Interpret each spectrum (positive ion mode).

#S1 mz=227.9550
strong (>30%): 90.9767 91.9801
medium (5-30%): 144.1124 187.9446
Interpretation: Reads as inorganic or metal-containing ion. A better scan would help confirm this. Observed at 11.9 min.

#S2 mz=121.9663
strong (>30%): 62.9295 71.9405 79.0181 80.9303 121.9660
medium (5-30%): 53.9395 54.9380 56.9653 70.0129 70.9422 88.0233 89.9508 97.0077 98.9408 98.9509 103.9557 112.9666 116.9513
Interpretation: Reads as inorganic or metal-containing ion. Observed at 11.9 min.

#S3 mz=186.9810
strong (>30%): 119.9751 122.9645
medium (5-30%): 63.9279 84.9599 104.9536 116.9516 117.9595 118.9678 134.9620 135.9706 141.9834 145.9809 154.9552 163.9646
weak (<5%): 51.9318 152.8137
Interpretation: Reads as inorganic or metal-containing ion. Observed at 12.0 min.

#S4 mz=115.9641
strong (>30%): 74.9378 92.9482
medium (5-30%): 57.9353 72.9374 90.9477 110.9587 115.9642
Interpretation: Reads as inorganic or metal-containing ion. Observed at 12.0 min.

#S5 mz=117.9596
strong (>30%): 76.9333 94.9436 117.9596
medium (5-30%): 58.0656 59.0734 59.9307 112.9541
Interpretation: Reads as inorganic or metal-containing ion. Observed at 12.0 min.

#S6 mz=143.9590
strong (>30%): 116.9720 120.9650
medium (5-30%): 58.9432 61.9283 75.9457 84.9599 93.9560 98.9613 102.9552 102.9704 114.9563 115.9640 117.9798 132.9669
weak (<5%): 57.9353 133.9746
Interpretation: Reads as inorganic or metal-containing ion. Observed at 12.0 min.

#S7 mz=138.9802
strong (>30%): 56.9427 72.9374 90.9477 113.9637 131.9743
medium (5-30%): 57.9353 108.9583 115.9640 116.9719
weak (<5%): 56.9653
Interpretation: Reads as inorganic or metal-containing ion. Observed at 12.0 min.

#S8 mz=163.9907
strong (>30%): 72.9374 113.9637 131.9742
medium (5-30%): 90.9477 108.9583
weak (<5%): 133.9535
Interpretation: Reads as inorganic or metal-containing ion. Observed at 12.0 min.

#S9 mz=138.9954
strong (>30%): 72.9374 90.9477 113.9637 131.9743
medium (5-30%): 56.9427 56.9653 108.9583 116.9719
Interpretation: Reads as inorganic or metal-containing ion. Observed at 12.0 min.

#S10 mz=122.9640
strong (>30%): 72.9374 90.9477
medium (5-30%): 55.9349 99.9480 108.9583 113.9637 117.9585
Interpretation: Reads as inorganic or metal-containing ion. Observed at 12.0 min.

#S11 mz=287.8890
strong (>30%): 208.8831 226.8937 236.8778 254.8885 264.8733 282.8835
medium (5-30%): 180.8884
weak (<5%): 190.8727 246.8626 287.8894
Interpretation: Reads as inorganic or metal-containing ion. Observed at 12.0 min.

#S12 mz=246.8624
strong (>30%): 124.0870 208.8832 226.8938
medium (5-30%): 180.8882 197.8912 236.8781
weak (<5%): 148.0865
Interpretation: Reads as inorganic or metal-containing ion. Observed at 12.0 min.

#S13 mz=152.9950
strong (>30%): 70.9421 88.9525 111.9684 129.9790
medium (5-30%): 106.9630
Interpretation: Reads as inorganic or metal-containing ion. Observed at 12.0 min.

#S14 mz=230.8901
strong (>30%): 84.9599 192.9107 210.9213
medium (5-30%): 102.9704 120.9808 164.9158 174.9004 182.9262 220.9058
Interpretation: Reads as inorganic or metal-containing ion. Observed at 12.0 min.

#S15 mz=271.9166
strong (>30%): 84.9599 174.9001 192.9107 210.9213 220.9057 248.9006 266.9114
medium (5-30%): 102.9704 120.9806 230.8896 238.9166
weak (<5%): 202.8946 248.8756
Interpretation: Reads as inorganic or metal-containing ion. Observed at 12.0 min.

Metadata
Source given for the study: environmental samples
Instrument: Q Exactive
Method: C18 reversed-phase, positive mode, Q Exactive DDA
Material: soil
Dataset: Earth Microbiome Project - EMP500 - Metabolomics v2 - Q-Exactive
